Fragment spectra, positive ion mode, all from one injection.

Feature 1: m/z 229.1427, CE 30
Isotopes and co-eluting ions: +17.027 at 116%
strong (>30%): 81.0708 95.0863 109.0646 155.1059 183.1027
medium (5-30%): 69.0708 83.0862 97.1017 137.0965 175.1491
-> C12H21O4+; most likely C12H20O4 as [M+H]+. No structure assigned. Elutes at 13.4 min.
Annotated peaks: 69.0708 C5H9+; 81.0708 C6H9+; 83.0862 C6H11+; 95.0863 C7H11+; 97.1017 C7H13+; 109.0646 C7H9O+; 137.0965 C9H13O+ (loss of C3H8O3); 183.1027 C10H15O3+ (loss of C2H6O)

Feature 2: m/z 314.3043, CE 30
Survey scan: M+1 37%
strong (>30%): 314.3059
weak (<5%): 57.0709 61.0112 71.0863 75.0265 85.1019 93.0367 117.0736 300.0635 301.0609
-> Tentative composition C19H40NO2+. This scan alone may not settle the call. Elutes at 13.4 min.

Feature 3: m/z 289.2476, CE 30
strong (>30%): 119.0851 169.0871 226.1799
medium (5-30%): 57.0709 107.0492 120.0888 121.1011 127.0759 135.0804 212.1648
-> Not annotated. Elutes at 13.4 min.

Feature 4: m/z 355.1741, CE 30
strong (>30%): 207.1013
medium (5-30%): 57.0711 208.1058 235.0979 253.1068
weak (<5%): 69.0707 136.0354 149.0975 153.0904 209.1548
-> C18H27O7+; most likely C18H26O7 as [M+H]+. No structure assigned. Elutes at 13.4 min.

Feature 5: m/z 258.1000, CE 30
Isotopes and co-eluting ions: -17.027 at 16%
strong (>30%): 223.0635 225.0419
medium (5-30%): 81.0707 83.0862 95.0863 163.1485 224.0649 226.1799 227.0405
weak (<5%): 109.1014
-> Likely siloxane background ion. Elutes at 13.4 min.

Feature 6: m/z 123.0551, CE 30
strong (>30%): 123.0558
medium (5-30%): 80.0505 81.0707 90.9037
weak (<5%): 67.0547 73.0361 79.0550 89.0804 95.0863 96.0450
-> [M+H]+ of C6H6N2O, probably Nicotinamide, NC(=O)c1cccnc1. Elutes at 13.4 min.

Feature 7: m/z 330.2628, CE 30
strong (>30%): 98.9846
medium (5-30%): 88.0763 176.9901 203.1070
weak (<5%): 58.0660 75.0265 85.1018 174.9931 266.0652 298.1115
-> C18H36NO4+; most likely C18H32O4 as [M+NH4]+. No structure assigned. Much of the strong signal is not assigned to this ion. The spectrum may be mixed. Elutes at 13.4 min.

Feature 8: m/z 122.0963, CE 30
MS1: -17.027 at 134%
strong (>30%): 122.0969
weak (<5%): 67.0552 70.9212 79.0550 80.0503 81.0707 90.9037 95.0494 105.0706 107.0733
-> Composition C8H12N+; not identified further. Elutes at 13.4 min.
Annotated peaks: 67.0552 C5H7+ (loss of C3H5N); 79.0550 C6H7+ (loss of C2H5N); 80.0503 C5H6N+ (loss of C3H6); 81.0707 C6H9+ (loss of C2H3N); 105.0706 C8H9+ (loss of NH3); 107.0733 C7H9N+•; 122.0969 C8H12N+ (precursor)

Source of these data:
Organism or sample type: Homo sapiens
Acquired on: Agilent 6545 QTOF
Genotype: KDM2B knockdown (shKDM2B)
Material: breast cancer cells
Strain: MDA-MB-231
Extract: 80% methanol
Sample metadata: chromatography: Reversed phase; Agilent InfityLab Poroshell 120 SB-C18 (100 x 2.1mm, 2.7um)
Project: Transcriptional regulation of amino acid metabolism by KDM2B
